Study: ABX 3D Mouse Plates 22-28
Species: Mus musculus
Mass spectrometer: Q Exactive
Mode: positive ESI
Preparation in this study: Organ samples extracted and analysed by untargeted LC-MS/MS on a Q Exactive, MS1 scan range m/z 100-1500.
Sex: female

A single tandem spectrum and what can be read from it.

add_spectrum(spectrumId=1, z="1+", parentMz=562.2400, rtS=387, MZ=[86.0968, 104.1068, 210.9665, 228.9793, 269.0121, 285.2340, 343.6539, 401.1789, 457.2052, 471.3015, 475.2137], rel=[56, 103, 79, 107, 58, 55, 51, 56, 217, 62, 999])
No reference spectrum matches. No confident formula. Low-mass fragments fit 104.1068 C5H14NO+, 86.0968 C5H12N+.
